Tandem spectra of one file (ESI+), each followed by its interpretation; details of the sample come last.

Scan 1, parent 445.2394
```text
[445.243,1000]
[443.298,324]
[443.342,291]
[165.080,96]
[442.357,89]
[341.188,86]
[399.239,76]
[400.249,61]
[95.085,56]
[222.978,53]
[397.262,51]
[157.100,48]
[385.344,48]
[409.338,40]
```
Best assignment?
By mass alone: 157.100 C12H13+, 95.085 C7H11+. No confident formula. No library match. It comes off at 567 s.

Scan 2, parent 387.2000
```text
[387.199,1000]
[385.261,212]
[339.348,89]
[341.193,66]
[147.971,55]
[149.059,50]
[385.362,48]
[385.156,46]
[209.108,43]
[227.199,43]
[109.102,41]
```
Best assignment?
Neutral losses: CH2O2 to 341.193. By mass alone: 109.102 C8H13+. No confident formula. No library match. It comes off at 567 s.

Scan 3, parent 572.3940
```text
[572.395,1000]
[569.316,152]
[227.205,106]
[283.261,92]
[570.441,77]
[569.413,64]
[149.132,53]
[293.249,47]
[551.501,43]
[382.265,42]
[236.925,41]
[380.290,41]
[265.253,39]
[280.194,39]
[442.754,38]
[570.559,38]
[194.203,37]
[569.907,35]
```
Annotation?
By mass alone: 149.132 C11H17+. No confident formula. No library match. It comes off at 572 s.

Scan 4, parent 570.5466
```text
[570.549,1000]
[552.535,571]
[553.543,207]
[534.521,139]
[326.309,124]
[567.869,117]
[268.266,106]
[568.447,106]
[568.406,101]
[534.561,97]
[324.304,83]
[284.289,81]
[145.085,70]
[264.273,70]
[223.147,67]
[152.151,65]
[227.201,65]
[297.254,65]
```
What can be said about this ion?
Likely formula C35H71NO4 ([M+H]+, ion C35H72NO4+). It comes off at 575 s.

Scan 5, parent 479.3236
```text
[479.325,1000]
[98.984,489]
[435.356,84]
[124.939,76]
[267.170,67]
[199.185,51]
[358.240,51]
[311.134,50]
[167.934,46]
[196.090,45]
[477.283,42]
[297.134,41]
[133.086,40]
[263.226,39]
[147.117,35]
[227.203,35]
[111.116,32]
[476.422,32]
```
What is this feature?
By mass alone: 147.117 C11H15+, 111.116 C8H15+. No confident formula. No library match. It comes off at 575 s.

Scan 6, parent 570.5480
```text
[570.545,1000] precursor
[284.295,372] C18H38NO+
[552.535,351] C35H70NO3+ (loss of H2O)
[553.541,190]
[266.281,151]
[298.310,114] C19H40NO+
[534.522,98] C35H68NO2+ (loss of 2 H2O)
[254.291,59]
[285.298,58]
[535.546,53]
[554.546,51]
[552.442,48]
[567.461,46]
[166.091,43]
[568.592,41]
[156.102,39] C8H14NO2+
[184.167,37]
[199.174,37]
```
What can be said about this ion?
A weak lead: Cer 35:0;O3, C35H71NO4, [M+H]+. It comes off at 580 s.

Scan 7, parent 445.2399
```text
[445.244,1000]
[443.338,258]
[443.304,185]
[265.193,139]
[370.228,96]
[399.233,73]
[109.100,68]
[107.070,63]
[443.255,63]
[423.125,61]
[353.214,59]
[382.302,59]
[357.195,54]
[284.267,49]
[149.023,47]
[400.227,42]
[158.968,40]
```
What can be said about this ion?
Neutral losses: CH2O2 to 399.233. By mass alone: 107.070 C4H11O3+. No confident formula. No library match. It comes off at 580 s.

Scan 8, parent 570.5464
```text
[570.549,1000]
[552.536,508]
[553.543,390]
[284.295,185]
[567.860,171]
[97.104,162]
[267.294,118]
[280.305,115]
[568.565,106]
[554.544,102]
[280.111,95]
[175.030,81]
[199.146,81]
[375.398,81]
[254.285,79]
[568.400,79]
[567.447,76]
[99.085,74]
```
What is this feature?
Likely the lipid Cer 35:0;O3 (C35H71NO4, [M+H]+). It comes off at 581 s.

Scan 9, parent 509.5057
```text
[509.503,1000] precursor
[282.280,831] C18H36NO+
[254.247,438] C16H32NO+
[283.284,324]
[253.261,250]
[255.247,156]
[310.311,138] C20H40NO+ (loss of C12H25NO)
[271.274,132] C16H35N2O+
[300.312,117]
[299.311,92]
[281.293,83] C18H37N2+
[283.179,56]
[98.984,52]
[177.111,43]
[507.274,43]
[303.157,37]
[203.162,36]
[256.254,36]
```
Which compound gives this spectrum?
Best ion formula, uncertain: C32H65N2O2+. A better scan would help confirm this. It comes off at 582 s.
Ranked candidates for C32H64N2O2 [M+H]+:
  N-[2-(tetradecanoylamino)ethyl]hexadecanamide, CCCCCCCCCCCCCCCC(=O)NCCNC(=O)CCCCCCCCCCCCC (0.11)
  N-[4-(tetradecanoylamino)butyl]tetradecanamide, CCCCCCCCCCCCCC(=O)NCCCCNC(=O)CCCCCCCCCCCCC (0.03)
  other (0.86)

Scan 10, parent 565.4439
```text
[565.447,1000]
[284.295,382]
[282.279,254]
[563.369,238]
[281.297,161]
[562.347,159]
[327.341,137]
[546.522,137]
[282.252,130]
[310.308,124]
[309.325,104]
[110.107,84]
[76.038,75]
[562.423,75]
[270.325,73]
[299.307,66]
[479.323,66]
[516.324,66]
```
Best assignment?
Best ion formula, uncertain: C32H62NaO6+. This ion alone may not settle the call. Some main peaks are unassigned, so the spectrum may be mixed. It comes off at 583 s.

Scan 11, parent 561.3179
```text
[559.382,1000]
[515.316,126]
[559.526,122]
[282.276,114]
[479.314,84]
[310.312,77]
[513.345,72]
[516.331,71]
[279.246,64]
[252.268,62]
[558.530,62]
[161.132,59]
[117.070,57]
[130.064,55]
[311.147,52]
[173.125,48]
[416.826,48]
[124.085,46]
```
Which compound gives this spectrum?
By mass alone: 161.132 C12H17+, 130.064 C9H8N+, 117.070 C9H9+. No confident formula. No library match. It comes off at 588 s.

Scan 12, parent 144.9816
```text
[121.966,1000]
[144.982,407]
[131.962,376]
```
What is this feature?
Likely inorganic or metal-containing ion. It comes off at 597 s.

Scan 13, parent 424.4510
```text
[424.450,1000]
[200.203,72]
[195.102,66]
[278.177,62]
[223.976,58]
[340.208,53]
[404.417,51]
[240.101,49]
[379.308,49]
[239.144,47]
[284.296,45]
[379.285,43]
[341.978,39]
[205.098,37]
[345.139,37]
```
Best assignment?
Best ion formula, uncertain: C28H58NO+. A better scan would help confirm this. It comes off at 597 s.

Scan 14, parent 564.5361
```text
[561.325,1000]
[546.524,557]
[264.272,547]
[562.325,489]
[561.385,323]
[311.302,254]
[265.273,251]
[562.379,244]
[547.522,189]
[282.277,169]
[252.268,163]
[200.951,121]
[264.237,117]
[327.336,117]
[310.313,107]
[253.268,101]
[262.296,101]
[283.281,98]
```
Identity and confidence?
Composition C36H70NO3+; not identified further. Some main peaks are unassigned, so the spectrum may be mixed. It comes off at 597 s.

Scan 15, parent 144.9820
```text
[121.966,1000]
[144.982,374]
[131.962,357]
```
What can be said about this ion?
Likely inorganic or metal-containing ion. It comes off at 599 s.

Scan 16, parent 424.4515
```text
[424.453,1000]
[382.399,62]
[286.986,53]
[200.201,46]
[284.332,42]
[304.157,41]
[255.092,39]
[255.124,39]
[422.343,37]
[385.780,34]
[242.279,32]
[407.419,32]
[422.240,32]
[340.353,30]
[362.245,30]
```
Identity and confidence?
Best ion formula, uncertain: C28H58NO+. A better scan would help confirm this. It comes off at 599 s.

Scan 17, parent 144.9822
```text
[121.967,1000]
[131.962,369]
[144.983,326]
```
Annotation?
Likely inorganic or metal-containing ion. It comes off at 600 s.

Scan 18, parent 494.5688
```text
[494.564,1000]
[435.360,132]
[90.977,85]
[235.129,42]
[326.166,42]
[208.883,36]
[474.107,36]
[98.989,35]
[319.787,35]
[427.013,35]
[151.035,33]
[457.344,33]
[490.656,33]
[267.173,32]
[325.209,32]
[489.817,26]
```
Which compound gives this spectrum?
Best ion formula, uncertain: C34H72N+. A better scan would help confirm this. It comes off at 602 s.

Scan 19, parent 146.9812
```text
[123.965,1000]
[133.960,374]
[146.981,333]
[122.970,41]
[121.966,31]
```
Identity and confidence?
Likely inorganic or metal-containing ion. It comes off at 609 s.

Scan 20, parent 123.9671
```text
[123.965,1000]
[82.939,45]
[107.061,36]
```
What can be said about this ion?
Likely inorganic or metal-containing ion. A better scan would help confirm this. It comes off at 618 s.

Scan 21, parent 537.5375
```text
[282.280,1000] C18H36NO+
[537.533,712] precursor
[299.306,321] C18H39N2O+
[283.281,234]
[281.299,219]
[477.257,132]
[480.318,129]
[535.339,120]
[284.285,111]
[336.805,105]
[479.341,99]
[488.981,96]
[437.137,93]
[304.114,90]
[145.085,87]
[206.207,81]
[360.220,81]
[107.088,78]
```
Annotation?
[M+H]+ of C34H68N2O2; a weak lead is N-[2-(hexadecanoylamino)ethyl]hexadecanamide, CCCCCCCCCCCCCCCC(=O)NCCNC(=O)CCCCCCCCCCCCCCC or something close to it. A better scan would help confirm this. It comes off at 626 s.
Ranked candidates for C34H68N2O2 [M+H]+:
  N-[2-(hexadecanoylamino)ethyl]hexadecanamide, CCCCCCCCCCCCCCCC(=O)NCCNC(=O)CCCCCCCCCCCCCCC (0.58)
  other (0.42)

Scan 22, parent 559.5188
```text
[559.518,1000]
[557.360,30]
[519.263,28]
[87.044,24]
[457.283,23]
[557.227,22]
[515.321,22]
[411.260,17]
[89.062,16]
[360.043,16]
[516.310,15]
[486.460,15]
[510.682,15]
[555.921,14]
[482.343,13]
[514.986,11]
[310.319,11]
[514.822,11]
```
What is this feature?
Best ion formula, uncertain: C34H68N2NaO2+. This ion alone may not settle the call. It comes off at 627 s.

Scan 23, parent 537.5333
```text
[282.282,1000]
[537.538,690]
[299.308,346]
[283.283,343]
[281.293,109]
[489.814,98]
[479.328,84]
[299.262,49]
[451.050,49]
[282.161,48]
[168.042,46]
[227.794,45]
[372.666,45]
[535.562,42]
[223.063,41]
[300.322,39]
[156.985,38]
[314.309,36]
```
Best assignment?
Composition C34H69N2O2+; not identified further. A better scan would help confirm this. Some main peaks are unassigned, so the spectrum may be mixed. It comes off at 627 s.

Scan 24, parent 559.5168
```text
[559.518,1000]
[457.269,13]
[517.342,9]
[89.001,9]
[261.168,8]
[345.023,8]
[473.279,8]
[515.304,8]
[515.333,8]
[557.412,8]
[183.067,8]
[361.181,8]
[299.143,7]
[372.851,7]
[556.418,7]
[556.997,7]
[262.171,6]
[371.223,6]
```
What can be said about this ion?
Best ion formula, uncertain: C34H68N2NaO2+. This ion alone may not settle the call. It comes off at 628 s.

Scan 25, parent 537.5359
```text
[282.280,1000] C18H36NO+
[537.533,376] precursor
[299.307,222] C18H39N2O+
[283.285,214]
[281.297,156]
[300.311,71]
```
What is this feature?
[M+H]+ of C34H68N2O2; a weak lead is N-[2-(hexadecanoylamino)ethyl]hexadecanamide, CCCCCCCCCCCCCCCC(=O)NCCNC(=O)CCCCCCCCCCCCCCC or something close to it. A better scan would help confirm this. It comes off at 628 s.
Ranked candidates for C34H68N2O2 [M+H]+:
  N-[2-(hexadecanoylamino)ethyl]hexadecanamide, CCCCCCCCCCCCCCCC(=O)NCCNC(=O)CCCCCCCCCCCCCCC (0.63)
  other (0.37)

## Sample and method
Sample origin: Homo sapiens
Instrument: maXis impact HD
Material: stool (fecal swab)
Method: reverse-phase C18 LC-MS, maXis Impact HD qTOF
Extract: 90% ethanol-water
Study: American Gut Phase 1 - Metabolomics
Tags: human, stool, fecal, metabolome
MassIVE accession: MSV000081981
